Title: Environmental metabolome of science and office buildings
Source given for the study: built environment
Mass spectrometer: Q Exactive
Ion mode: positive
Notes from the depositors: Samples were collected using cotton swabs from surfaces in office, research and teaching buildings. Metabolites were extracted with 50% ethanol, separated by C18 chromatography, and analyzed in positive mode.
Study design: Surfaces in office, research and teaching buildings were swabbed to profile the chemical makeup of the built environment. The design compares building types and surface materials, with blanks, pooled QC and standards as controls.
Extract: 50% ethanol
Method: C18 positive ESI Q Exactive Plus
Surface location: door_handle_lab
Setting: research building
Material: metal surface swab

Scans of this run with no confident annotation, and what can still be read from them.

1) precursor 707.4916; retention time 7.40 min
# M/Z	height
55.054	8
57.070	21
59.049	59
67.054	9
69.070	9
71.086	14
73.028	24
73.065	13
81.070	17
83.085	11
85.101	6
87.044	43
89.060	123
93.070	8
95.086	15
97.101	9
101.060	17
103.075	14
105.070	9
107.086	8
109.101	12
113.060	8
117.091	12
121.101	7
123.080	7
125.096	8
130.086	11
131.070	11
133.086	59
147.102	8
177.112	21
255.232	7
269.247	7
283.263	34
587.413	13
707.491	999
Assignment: Ion C35H72NaO12+, likely [M+Na]+ of C35H72O12; structure open. This ion alone may not settle the call.
Assigned peaks: 707.491 precursor | 283.263 C18H35O2+ | 269.247 C17H33O2+ | 255.232 C16H31O2+ | 177.112 C8H17O4+ | 147.102 C7H15O3+ | 133.086 C6H13O3+ | 131.070 C6H11O3+ | 125.096 C8H13O+ | 123.080 C8H11O+ | 121.101 C9H13+ | 117.091 C6H13O2+ | 113.060 C6H9O2+ | 109.101 C8H13+ | 107.086 C8H11+ | 105.070 C8H9+ | 103.075 C5H11O2+ | 101.060 C5H9O2+ | 97.101 C7H13+ | 95.086 C7H11+ | 93.070 C7H9+ | 89.060 C4H9O2+ | 87.044 C4H7O2+ | 85.101 C6H13+ | 83.085 C6H11+ | 81.070 C6H9+ | 73.065 C4H9O+ | 73.028 C3H5O2+ | 71.086 C5H11+ | 69.070 C5H9+ | 67.054 C5H7+ | 59.049 C3H7O+ | 57.070 C4H9+ | 55.054 C4H7+

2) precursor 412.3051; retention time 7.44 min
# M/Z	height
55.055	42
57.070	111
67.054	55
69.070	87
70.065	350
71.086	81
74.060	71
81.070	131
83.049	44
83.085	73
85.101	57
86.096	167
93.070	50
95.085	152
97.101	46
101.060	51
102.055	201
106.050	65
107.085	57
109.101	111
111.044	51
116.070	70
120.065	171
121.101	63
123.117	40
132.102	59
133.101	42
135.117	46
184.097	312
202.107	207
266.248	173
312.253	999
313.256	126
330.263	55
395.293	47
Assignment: Best ion formula, uncertain: C23H42NO5+.
Assigned peaks: 330.263 C18H36NO4+ (C5H6O lost) | 312.253 C18H34NO3+ | 266.248 C17H32NO+ | 202.107 C9H16NO4+ | 184.097 C9H14NO3+ | 135.117 C10H15+ | 133.101 C10H13+ | 132.102 C6H14NO2+ | 123.117 C9H15+ | 121.101 C9H13+ | 120.065 C4H10NO3+ | 116.070 C5H10NO2+ | 111.044 C6H7O2+ | 109.101 C8H13+ | 107.085 C8H11+ | 106.050 C3H8NO3+ | 102.055 C4H8NO2+ | 101.060 C5H9O2+ | 97.101 C7H13+ | 95.085 C7H11+ | 93.070 C7H9+ | 86.096 C5H12N+ | 85.101 C6H13+ | 83.085 C6H11+ | 83.049 C5H7O+ | 81.070 C6H9+ | 74.060 C3H8NO+ | 71.086 C5H11+ | 70.065 C4H8N+ | 69.070 C5H9+ | 67.054 C5H7+ | 57.070 C4H9+ | 55.055 C4H7+

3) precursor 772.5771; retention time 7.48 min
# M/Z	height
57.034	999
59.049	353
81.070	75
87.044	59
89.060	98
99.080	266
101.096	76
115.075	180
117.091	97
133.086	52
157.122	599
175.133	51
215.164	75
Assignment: Ion C39H82NO13+, likely [M+NH4]+ of C39H78O13; structure open.
Assigned peaks: 215.164 C12H23O3+ | 175.133 C9H19O3+ | 157.122 C9H17O2+ | 133.086 C6H13O3+ | 117.091 C6H13O2+ | 115.075 C6H11O2+ | 101.096 C6H13O+ | 99.080 C6H11O+ | 89.060 C4H9O2+ | 87.044 C4H7O2+ | 81.070 C6H9+ | 59.049 C3H7O+ | 57.034 C3H5O+
Ranked candidates for C39H78O13 [M+NH4]+: C=CCOCC(C)OCC(C)OCC(C)OCC(C)OCC(C)OCC(C)OCC(C)OCC(C)OCC(C)OCC(C)OCC(C)OCC(C)O (in silico): 0.13 | C=CCOC(C)COC(C)COC(C)COC(C)COC(C)COC(C)COC(C)COC(C)COC(C)COC(C)COC(C)COC(C)CO (in silico): 0.06 | other: 0.81

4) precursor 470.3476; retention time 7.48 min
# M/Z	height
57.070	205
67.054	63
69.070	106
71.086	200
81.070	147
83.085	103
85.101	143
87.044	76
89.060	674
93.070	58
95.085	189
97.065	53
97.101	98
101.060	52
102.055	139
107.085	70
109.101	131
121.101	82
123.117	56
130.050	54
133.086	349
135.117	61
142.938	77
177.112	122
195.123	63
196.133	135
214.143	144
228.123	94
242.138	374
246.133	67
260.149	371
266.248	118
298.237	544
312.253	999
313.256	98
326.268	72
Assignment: Best ion formula, uncertain: C26H48NO6+.
Assigned peaks: 326.268 C19H36NO3+ | 312.253 C18H34NO3+ | 298.237 C17H32NO3+ | 266.248 C17H32NO+ | 260.149 C12H22NO5+ | 246.133 C11H20NO5+ | 242.138 C12H20NO4+ | 228.123 C11H18NO4+ | 214.143 C11H20NO3+ | 196.133 C11H18NO2+ | 195.123 C8H19O5+ | 135.117 C10H15+ | 130.050 C5H8NO3+ | 123.117 C9H15+ | 121.101 C9H13+ | 109.101 C8H13+ | 107.085 C8H11+ | 102.055 C4H8NO2+ | 101.060 C5H9O2+ | 97.101 C7H13+ | 97.065 C6H9O+ | 95.085 C7H11+ | 93.070 C7H9+ | 87.044 C4H7O2+ | 85.101 C6H13+ | 83.085 C6H11+ | 81.070 C6H9+ | 71.086 C5H11+ | 69.070 C5H9+ | 67.054 C5H7+ | 57.070 C4H9+

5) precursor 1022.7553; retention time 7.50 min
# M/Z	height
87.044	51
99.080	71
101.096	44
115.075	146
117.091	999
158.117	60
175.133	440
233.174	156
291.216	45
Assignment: [M+NH4]+ of C51H104O18; best candidate, uncertain: CC(O)COC(C)COC(C)COC(C)COC(C)COC(C)COC(C)COC(C)COC(C)COC(C)COC(C)COC(C)COC(C)COC(C)COC(C)COC(C)COC(C)CO.
Assigned peaks: 291.216 C15H31O5+ | 233.174 C12H25O4+ | 175.133 C9H19O3+ | 158.117 C8H16NO2+ | 117.091 C6H13O2+ | 115.075 C6H11O2+ | 101.096 C6H13O+ | 99.080 C6H11O+ | 87.044 C4H7O2+
Ranked candidates for C51H104O18 [M+NH4]+: CC(O)COC(C)COC(C)COC(C)COC(C)COC(C)COC(C)COC(C)COC(C)COC(C)COC(C)COC(C)COC(C)COC(C)COC(C)COC(C)COC(C)CO: 0.60 | other: 0.40

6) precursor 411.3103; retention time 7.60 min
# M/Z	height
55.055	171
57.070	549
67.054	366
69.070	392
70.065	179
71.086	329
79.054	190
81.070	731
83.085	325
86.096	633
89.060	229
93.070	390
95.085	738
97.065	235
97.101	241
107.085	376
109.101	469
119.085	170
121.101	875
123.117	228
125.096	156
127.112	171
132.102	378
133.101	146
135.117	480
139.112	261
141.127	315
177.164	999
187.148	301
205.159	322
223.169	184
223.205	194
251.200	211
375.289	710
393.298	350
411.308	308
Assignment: Precursor loses 2 H2O to 375.289. Fragments with one fitting formula: 141.127 C9H17O+, 139.112 C9H15O+, 135.117 C10H15+, 133.101 C10H13+, 132.102 C6H14NO2+, 127.112 C8H15O+, 125.096 C8H13O+, 123.117 C9H15+, 121.101 C9H13+, 119.085 C9H11+, 109.101 C8H13+, 107.085 C8H11+, 97.101 C7H13+, 97.065 C6H9O+, 95.085 C7H11+, 93.070 C7H9+, 89.060 C4H9O2+, 86.096 C5H12N+, 83.085 C6H11+, 81.070 C6H9+, 79.054 C6H7+, 71.086 C5H11+, 70.065 C4H8N+, 69.070 C5H9+, 67.054 C5H7+, 57.070 C4H9+, 55.055 C4H7+. Possible markers: 89.060 (polyethylene glycol unit), 86.096 (leucine or isoleucine immonium), 70.065 (proline immonium).

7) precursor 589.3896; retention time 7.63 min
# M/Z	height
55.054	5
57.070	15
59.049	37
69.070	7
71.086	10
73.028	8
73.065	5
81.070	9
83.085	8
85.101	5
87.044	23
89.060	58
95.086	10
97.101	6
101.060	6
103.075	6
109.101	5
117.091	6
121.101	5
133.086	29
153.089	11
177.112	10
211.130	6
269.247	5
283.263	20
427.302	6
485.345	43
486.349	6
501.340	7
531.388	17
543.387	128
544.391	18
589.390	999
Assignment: Ion C29H58NaO10+, likely [M+Na]+ of C29H58O10; structure open. Class: Carboxylic acids and derivatives. This ion alone may not settle the call.
Assigned peaks: 589.390 precursor | 543.387 C28H56NaO8+ (CH2O2 lost) | 485.345 C25H50NaO7+ | 427.302 C22H44NaO6+ | 283.263 C18H35O2+ | 269.247 C17H33O2+ | 211.130 C10H20NaO3+ | 177.112 C8H17O4+ | 153.089 C7H14NaO2+ | 133.086 C6H13O3+ | 121.101 C9H13+ | 117.091 C6H13O2+ | 109.101 C8H13+ | 103.075 C5H11O2+ | 101.060 C5H9O2+ | 97.101 C7H13+ | 95.086 C7H11+ | 89.060 C4H9O2+ | 87.044 C4H7O2+ | 85.101 C6H13+ | 83.085 C6H11+ | 81.070 C6H9+ | 73.065 C4H9O+ | 73.028 C3H5O2+ | 71.086 C5H11+ | 69.070 C5H9+ | 59.049 C3H7O+ | 57.070 C4H9+ | 55.054 C4H7+

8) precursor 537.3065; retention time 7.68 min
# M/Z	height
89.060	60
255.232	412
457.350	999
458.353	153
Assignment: Tentatively CCCCCCCCCCCCCCOCCOCCOCCOCCOCCOS(=O)(=O)O or a related isomer (C24H50O9S, [M+Na]+). Class: Organic sulfuric acids and derivatives.
Assigned peaks: 457.350 C24H50NaO6+ (SO3 lost) | 255.232 C16H31O2+ | 89.060 C4H9O2+
Ranked candidates for C24H50O9S [M+Na]+: CCCCCCCCCCCCCCOCCOCCOCCOCCOCCOS(=O)(=O)O: 0.68 | other: 0.32

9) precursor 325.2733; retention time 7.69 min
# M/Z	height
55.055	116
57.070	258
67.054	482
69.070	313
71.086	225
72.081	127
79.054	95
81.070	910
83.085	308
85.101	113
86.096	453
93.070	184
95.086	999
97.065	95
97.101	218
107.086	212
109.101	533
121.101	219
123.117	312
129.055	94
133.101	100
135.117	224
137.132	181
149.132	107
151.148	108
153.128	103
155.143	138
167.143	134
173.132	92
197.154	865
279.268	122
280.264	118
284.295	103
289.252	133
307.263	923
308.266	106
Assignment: Precursor loses H2O to 307.263, 2 H2O to 289.252, CH2O2 to 279.268. Fragments with one fitting formula: 167.143 C11H19O+, 155.143 C10H19O+, 153.128 C10H17O+, 151.148 C11H19+, 149.132 C11H17+, 137.132 C10H17+, 135.117 C10H15+, 129.055 C6H9O3+, 123.117 C9H15+, 121.101 C9H13+, 109.101 C8H13+, 107.086 C8H11+, 97.101 C7H13+, 97.065 C6H9O+, 95.086 C7H11+, 93.070 C7H9+, 86.096 C5H12N+, 85.101 C6H13+, 83.085 C6H11+, 81.070 C6H9+, 79.054 C6H7+, 72.081 C4H10N+, 71.086 C5H11+, 69.070 C5H9+, 67.054 C5H7+, 57.070 C4H9+, 55.055 C4H7+. Possible markers: 86.096 (leucine or isoleucine immonium).

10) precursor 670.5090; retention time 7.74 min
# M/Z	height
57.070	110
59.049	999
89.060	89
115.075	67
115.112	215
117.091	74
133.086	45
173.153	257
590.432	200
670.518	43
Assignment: Best ion formula, uncertain: C34H72NO11+. The call may need more than this one scan.
Assigned peaks: 173.153 C10H21O2+ | 133.086 C6H13O3+ | 117.091 C6H13O2+ | 115.112 C7H15O+ | 115.075 C6H11O2+ | 89.060 C4H9O2+ | 59.049 C3H7O+ | 57.070 C4H9+
Ranked candidates for C34H68O11 [M+NH4]+: C=COCCOCCOCCOCCOCCOCCOCCOCCOCCOCCOCCCCCCCCCCCC: 0.12 | other: 0.88

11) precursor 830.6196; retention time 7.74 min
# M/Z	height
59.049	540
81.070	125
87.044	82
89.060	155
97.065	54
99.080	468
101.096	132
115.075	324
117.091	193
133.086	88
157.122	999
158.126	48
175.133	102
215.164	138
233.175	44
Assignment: Best ion formula, uncertain: C42H88NO14+.
Assigned peaks: 233.175 C12H25O4+ | 215.164 C12H23O3+ | 175.133 C9H19O3+ | 157.122 C9H17O2+ | 133.086 C6H13O3+ | 117.091 C6H13O2+ | 115.075 C6H11O2+ | 101.096 C6H13O+ | 99.080 C6H11O+ | 97.065 C6H9O+ | 89.060 C4H9O2+ | 87.044 C4H7O2+ | 81.070 C6H9+ | 59.049 C3H7O+
Ranked candidates for C42H84O14 [M+NH4]+: C=CCOCC(C)OCC(C)OCC(C)OCC(C)OCC(C)OCC(C)OCC(C)OCC(C)OCC(C)OCC(C)OCC(C)OCC(C)OCC(C)O (in silico): 0.15 | other: 0.85

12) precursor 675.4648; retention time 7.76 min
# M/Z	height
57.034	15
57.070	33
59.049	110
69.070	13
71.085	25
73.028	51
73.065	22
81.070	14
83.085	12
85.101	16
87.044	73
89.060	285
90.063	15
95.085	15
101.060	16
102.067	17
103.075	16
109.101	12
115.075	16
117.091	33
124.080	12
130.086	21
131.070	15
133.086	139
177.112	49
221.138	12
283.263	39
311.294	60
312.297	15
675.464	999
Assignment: Fragments with one fitting formula: 133.086 C6H13O3+, 131.070 C6H11O3+, 130.086 C6H12NO2+, 117.091 C6H13O2+, 115.075 C6H11O2+, 103.075 C5H11O2+, 101.060 C5H9O2+, 95.085 C7H11+, 89.060 C4H9O2+, 87.044 C4H7O2+, 85.101 C6H13+, 81.070 C6H9+, 73.065 C4H9O+, 73.028 C3H5O2+, 71.085 C5H11+, 59.049 C3H7O+, 57.070 C4H9+, 57.034 C3H5O+. Possible markers: 133.086 (polyethylene glycol unit), 89.060 (polyethylene glycol unit). Tentative formulas, best first: C36H67O11+, score 0.12.

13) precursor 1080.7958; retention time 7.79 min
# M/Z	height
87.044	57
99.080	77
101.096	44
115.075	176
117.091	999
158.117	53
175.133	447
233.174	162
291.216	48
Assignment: Ion C54H114NO19+, likely [M+NH4]+ of C54H110O19; structure open. Class: Organooxygen compounds.
Assigned peaks: 291.216 C15H31O5+ | 233.174 C12H25O4+ | 175.133 C9H19O3+ | 158.117 C8H16NO2+ | 117.091 C6H13O2+ | 115.075 C6H11O2+ | 101.096 C6H13O+ | 99.080 C6H11O+ | 87.044 C4H7O2+
Ranked candidates for C54H110O19 [M+NH4]+: CC(O)COC(C)COC(C)COC(C)COC(C)COC(C)COC(C)COC(C)COC(C)COC(C)COC(C)COC(C)COC(C)COC(C)COC(C)COC(C)COC(C)COC(C)CO: 0.46 | other: 0.54

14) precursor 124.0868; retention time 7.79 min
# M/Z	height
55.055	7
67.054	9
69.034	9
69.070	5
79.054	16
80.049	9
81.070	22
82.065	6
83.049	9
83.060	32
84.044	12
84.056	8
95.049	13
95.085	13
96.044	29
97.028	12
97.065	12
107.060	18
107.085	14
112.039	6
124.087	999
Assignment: Ion formula C6H10N3+; adduct and structure open.

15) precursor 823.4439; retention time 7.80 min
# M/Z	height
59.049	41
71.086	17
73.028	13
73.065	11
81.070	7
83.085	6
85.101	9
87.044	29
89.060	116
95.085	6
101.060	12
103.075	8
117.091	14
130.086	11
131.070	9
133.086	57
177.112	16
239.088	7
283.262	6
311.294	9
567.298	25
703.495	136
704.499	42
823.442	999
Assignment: Fragments with one fitting formula: 133.086 C6H13O3+, 131.070 C6H11O3+, 130.086 C6H12NO2+, 117.091 C6H13O2+, 103.075 C5H11O2+, 101.060 C5H9O2+, 89.060 C4H9O2+, 87.044 C4H7O2+, 85.101 C6H13+, 73.065 C4H9O+, 73.028 C3H5O2+, 71.086 C5H11+, 59.049 C3H7O+. Possible markers: 133.086 (polyethylene glycol unit), 89.060 (polyethylene glycol unit).

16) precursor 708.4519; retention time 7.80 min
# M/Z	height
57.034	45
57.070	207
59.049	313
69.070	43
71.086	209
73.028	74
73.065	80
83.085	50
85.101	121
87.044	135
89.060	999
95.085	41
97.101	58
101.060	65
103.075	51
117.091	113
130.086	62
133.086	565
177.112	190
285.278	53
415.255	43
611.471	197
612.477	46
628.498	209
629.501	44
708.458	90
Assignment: Tentatively CCCCCCCCCCCCCCOCCOCCOCCOCCOCCOCCOCCOCCOCCOS(=O)(=O)O or a related isomer (C32H66O13S, [M+NH4]+). Class: Organic sulfuric acids and derivatives.
Assigned peaks: 708.458 precursor | 611.471 C32H67O10+ (H3NO3S lost) | 415.255 C18H39O10+ | 285.278 C18H37O2+ | 177.112 C8H17O4+ | 133.086 C6H13O3+ | 117.091 C6H13O2+ | 103.075 C5H11O2+ | 101.060 C5H9O2+ | 97.101 C7H13+ | 95.085 C7H11+ | 89.060 C4H9O2+ | 87.044 C4H7O2+ | 85.101 C6H13+ | 83.085 C6H11+ | 73.065 C4H9O+ | 73.028 C3H5O2+ | 71.086 C5H11+ | 69.070 C5H9+ | 59.049 C3H7O+ | 57.070 C4H9+ | 57.034 C3H5O+
Ranked candidates for C32H66O13S [M+NH4]+: CCCCCCCCCCCCCCOCCOCCOCCOCCOCCOCCOCCOCCOCCOS(=O)(=O)O: 0.50 | other: 0.50
